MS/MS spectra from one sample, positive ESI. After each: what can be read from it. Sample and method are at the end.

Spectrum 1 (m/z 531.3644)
109.1008:7[C8H13+] 119.0863:12[C9H11+] 127.1109:7[C8H15O+] 137.0954:5[C9H13O+] 227.1263:6 233.1144:45[C12H18NaO3+] 235.1309:10[C12H20NaO3+] 261.1443:5 319.2274:7[C20H31O3+] 321.2396:22[C18H34NaO3+] 322.2420:8 529.3472:58 529.6611:9 531.3641:100[precursor]
Annotation: Likely formula C30H52O6 ([M+Na]+, ion C30H52NaO6+). Confidence 0.89. RT = 8.7 min

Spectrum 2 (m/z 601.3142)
179.0684:20[C8H12NaO3+] 259.0339:17[C8H13NaO6P+] 315.0969:37[C12H21NaO6P+] 316.1006:7 317.1741:8[C19H25O4+] 471.1770:8 499.2444:21 501.2650:8 527.2371:21[C24H41NaO9P+ (loss of C4H10O)] 545.2483:12[C24H43NaO10P+ (loss of C4H8)] 598.3922:10 599.3599:15 599.4042:13 601.3115:100[precursor]
Annotation: Likely formula C28H51O10P ([M+Na]+, ion C28H51NaO10P+). This scan alone may not settle the call. Confidence 0.77. RT = 8.8 min

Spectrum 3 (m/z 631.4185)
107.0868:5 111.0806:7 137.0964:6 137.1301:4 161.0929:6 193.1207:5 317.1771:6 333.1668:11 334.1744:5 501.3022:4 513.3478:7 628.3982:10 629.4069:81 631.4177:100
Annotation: Small ions: 137.0964 C9H13O+, 111.0806 C7H11O+. Formula: undetermined. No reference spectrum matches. RT = 8.8 min

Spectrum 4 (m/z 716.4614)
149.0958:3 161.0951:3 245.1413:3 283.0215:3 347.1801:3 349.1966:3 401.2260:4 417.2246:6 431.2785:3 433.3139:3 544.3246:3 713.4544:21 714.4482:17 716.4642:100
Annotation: Best ion formula, uncertain: C34H70NO12S+. This scan alone may not settle the call. RT = 8.9 min

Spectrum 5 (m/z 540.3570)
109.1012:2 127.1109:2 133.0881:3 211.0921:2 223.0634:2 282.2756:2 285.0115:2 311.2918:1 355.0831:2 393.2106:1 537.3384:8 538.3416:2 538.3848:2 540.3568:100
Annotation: Best ion formula, uncertain: C26H54NO8S+. This scan alone may not settle the call. RT = 9.0 min

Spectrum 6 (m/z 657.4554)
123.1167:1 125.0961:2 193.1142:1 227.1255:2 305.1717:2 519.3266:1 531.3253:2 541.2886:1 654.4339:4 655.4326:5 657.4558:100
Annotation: Small ions: 125.0961 C8H13O+, 123.1167 C9H15+. Formula: undetermined. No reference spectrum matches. RT = 9.0 min

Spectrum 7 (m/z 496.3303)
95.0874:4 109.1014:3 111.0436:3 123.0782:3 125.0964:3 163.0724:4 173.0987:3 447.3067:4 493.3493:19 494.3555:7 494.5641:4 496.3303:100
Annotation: Small ions: 125.0964 C8H13O+, 109.1014 C8H13+. Formula: undetermined. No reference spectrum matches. RT = 9.0 min

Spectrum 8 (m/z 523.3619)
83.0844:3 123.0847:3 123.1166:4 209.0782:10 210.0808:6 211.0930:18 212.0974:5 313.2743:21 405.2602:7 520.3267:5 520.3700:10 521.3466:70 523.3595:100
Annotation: Best ion formula, uncertain: C28H52NaO7+. RT = 9.1 min

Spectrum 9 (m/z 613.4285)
123.0851:4 139.0760:4[C8H11O2+] 151.0739:4 151.1134:3 157.0843:5 283.2643:8 317.1727:51 318.1809:4 319.1841:4 427.3592:4 499.3352:4 610.4208:6 611.4030:15 613.4268:100[precursor]
Annotation: Likely formula C32H62O9 ([M+Na]+, ion C32H62NaO9+). Another ion of the same compound would help confirm this. Confidence 0.76. RT = 9.1 min

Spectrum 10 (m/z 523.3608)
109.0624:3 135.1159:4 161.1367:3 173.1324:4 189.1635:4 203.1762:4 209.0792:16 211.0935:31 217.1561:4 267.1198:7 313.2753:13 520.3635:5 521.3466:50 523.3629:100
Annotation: Small ions: 173.1324 C13H17+, 135.1159 C10H15+. Formula: undetermined. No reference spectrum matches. RT = 9.1 min

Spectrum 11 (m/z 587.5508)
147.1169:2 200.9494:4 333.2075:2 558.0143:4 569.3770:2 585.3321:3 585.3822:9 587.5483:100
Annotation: Ion formula C36H72N2NaO2+; adduct and structure open. Another ion of the same compound would help confirm this. RT = 9.2 min

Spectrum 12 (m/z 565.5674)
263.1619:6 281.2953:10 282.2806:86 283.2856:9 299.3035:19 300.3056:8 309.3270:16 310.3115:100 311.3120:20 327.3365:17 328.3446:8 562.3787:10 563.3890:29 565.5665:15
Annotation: Likely formula C36H72N2O2 ([M+H]+, ion C36H73N2O2+). RT = 9.2 min

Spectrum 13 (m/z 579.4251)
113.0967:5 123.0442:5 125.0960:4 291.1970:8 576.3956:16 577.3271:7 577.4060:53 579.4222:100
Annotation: Small ions: 125.0960 C8H13O+, 123.0442 C7H7O2+. Formula: undetermined. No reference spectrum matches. RT = 9.2 min

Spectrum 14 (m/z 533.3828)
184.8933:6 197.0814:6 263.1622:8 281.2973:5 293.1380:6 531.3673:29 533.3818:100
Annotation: Best ion formula, uncertain: C32H53O6+. RT = 9.5 min

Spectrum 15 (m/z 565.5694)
263.1631:36 281.2948:18[C18H37N2+] 282.2792:96[C18H36NO+] 283.2822:14 299.3061:19[C18H39N2O+] 300.3088:6 309.3259:23[C20H41N2+] 310.3104:100[C20H40NO+] 311.3166:18 327.3386:26 387.2488:7 562.4026:8 563.3906:20 563.4276:16
Annotation: Tentatively N-[2-(hexadecanoylamino)ethyl]octadecanamide, CCCCCCCCCCCCCCCCCC(=O)NCCNC(=O)CCCCCCCCCCCCCCC or a related isomer (C36H72N2O2, [M+H]+). This scan alone may not settle the call. Confidence 0.66. RT = 9.5 min.
Structure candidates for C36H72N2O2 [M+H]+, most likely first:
- N-[2-(hexadecanoylamino)ethyl]octadecanamide, CCCCCCCCCCCCCCCCCC(=O)NCCNC(=O)CCCCCCCCCCCCCCC (0.66)
- none of these (0.34)

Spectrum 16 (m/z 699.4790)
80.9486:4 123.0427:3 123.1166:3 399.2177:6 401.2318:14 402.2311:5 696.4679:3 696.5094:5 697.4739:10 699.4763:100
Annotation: Best ion formula, uncertain: C40H68NaO8+. RT = 9.5 min

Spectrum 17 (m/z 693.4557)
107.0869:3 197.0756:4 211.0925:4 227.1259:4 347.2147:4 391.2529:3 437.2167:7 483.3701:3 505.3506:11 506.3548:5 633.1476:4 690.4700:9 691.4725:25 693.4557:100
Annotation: Ion formula C37H66NaO10+; adduct and structure open. This scan alone may not settle the call. RT = 9.6 min

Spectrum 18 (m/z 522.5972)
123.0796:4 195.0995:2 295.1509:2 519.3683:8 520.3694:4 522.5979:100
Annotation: Best ion formula, uncertain: C36H76N+. RT = 9.6 min

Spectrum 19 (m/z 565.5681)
263.1612:7 264.1625:3 281.2968:14 282.2793:100[C18H36NO+] 283.2812:14 299.3072:21 300.3074:6 309.3267:15[C20H41N2+] 310.3105:80[C20H40NO+] 311.3140:19 327.3389:18 328.3324:3 563.3898:16 565.5677:5[precursor]
Annotation: Tentatively N-[2-(hexadecanoylamino)ethyl]octadecanamide, CCCCCCCCCCCCCCCCCC(=O)NCCNC(=O)CCCCCCCCCCCCCCC or a related isomer (C36H72N2O2, [M+H]+). This scan alone may not settle the call. Confidence 0.69. RT = 9.7 min.
Structure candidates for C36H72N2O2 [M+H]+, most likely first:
- N-[2-(hexadecanoylamino)ethyl]octadecanamide, CCCCCCCCCCCCCCCCCC(=O)NCCNC(=O)CCCCCCCCCCCCCCC (0.69)
- none of these (0.31)

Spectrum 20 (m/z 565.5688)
263.1609:6 281.2948:20[C18H37N2+] 282.2796:100[C18H36NO+] 283.2811:14 299.3054:27[C18H39N2O+] 300.3057:6 309.3265:17[C20H41N2+] 310.3095:86[C20H40NO+] 311.3147:15 327.3366:18[C20H43N2O+] 328.3381:5 563.3812:12 563.4206:6 565.5735:6
Annotation: Likely N-[2-(hexadecanoylamino)ethyl]octadecanamide, CCCCCCCCCCCCCCCCCC(=O)NCCNC(=O)CCCCCCCCCCCCCCC or a close isomer (C36H72N2O2, [M+H]+). Confidence 0.73. RT = 9.7 min.
Structure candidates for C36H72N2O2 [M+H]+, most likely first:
- N-[2-(hexadecanoylamino)ethyl]octadecanamide, CCCCCCCCCCCCCCCCCC(=O)NCCNC(=O)CCCCCCCCCCCCCCC (0.73)
- none of these (0.27)

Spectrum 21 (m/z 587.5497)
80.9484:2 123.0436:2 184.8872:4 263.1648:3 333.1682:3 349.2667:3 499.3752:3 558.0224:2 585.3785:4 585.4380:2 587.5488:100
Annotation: Ion formula C36H72N2NaO2+; adduct and structure open. Another ion of the same compound would help confirm this. RT = 9.7 min

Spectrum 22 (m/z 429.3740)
81.0707:11[C6H9+] 95.0859:10[C7H11+] 145.1015:7[C11H13+] 147.1185:8 149.1333:7 157.1002:9[C12H13+] 159.1154:8 175.1115:15[C12H15O+] 253.1953:7 393.3480:9 394.3535:7 411.3629:22[C29H47O+ (loss of H2O)] 412.3687:10 429.3732:100[precursor]
Annotation: Likely formula C29H48O2 ([M+H]+, ion C29H49O2+). Confidence 0.78. RT = 10.0 min.
Structure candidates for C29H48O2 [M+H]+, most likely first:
- CCC(CCC(C)C1CCC2C3C(=O)C=C4CC(O)CCC4(C)C3CCC12C)C(C)C (0.12)
- CCC(CCC(C)C1CCC2C3C(C=O)=C4CC(O)CCC4(C)C3CCC12C)C(C)C (0.08)
- Stigmastane-3,6-dione, CCC(CCC(C)C1CCC2C3CC(=O)C4CC(=O)CCC4(C)C3CCC12C)C(C)C (0.04)
- none of these (0.76)

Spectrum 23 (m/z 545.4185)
184.8889:4 195.0994:4 261.1453:100[C14H22NaO3+] 262.1488:18 298.3437:7 543.2734:4 543.4361:4 543.4775:6 545.4136:55[precursor]
Annotation: Likely formula C32H58O5 ([M+Na]+, ion C32H58NaO5+). Confidence 0.86. RT = 10.4 min.
Structure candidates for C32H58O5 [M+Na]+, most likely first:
- CCCCCCCCCCCCCCCCCC(=O)OC1CCC(C)C23OC(C)C(CC(O)C12C)C3O (in silico) (0.04)
- CCCCCCCCCCCCCCCCCC(=O)OC1CCC(O)C2CC(=O)OC(C)CCCCC12 (in silico) (0.03)
- CCCCCCCCCCCCCCCCCOC1OC2OC3(C)CCC4C(C)CCC(C1C)C24OO3 (in silico) (0.03)
- none of these (0.90)

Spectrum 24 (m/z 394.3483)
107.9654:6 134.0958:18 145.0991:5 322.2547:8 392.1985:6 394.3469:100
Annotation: Best ion formula, uncertain: C28H44N+. This scan alone may not settle the call. RT = 10.5 min

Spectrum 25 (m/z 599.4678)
317.1736:20[C19H25O4+] 318.1731:4 411.3627:100[C29H47O+ (loss of C9H16O4)] 412.3658:29 413.3689:4
Annotation: Likely formula C38H62O5 ([M+H]+, ion C38H63O5+). Confidence 0.74. RT = 10.7 min.
Structure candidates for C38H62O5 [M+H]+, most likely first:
- CCC(CCC(C)C1CCC2C3C(=O)C=C4CC(OC(=O)CCCCCCCC(=O)O)CCC4(C)C3CCC12C)C(C)C (in silico) (0.15)
- none of these (0.85)

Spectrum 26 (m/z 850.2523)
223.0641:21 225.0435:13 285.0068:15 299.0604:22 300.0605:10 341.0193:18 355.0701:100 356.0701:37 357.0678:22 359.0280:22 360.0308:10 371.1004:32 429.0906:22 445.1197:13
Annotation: Likely siloxane background ion. Confidence 0.95. RT = 11.1 min

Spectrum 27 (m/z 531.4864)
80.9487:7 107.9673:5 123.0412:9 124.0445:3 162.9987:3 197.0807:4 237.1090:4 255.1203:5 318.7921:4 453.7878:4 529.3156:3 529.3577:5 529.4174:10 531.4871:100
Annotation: Ion formula C32H64N2NaO2+; adduct and structure open. Another ion of the same compound would help confirm this. RT = 11.2 min

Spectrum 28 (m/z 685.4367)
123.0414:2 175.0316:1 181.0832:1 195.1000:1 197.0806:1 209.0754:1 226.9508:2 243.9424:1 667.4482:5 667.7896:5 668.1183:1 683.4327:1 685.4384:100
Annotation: Ion formula C42H63NaO4P+; adduct and structure open. Another ion of the same compound would help confirm this. RT = 11.9 min

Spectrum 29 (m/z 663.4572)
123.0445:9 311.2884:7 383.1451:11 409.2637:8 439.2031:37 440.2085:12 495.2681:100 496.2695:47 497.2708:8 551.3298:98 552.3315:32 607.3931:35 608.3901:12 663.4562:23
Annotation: Likely Tris(2,4-di-tert-butylphenyl)phosphate, CC(C)(C)c1ccc(OP(=O)(Oc2ccc(C(C)(C)C)cc2C(C)(C)C)Oc2ccc(C(C)(C)C)cc2C(C)(C)C)c(C(C)(C)C)c1 (C42H63O4P, [M+H]+). RT = 11.9 min

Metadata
Source: Homo sapiens
Instrument: maXis
Study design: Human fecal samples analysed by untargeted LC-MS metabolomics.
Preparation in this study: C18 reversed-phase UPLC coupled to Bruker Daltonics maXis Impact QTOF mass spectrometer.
Material: feces
Method: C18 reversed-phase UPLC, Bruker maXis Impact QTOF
Data set: ONR - Human- QTOF
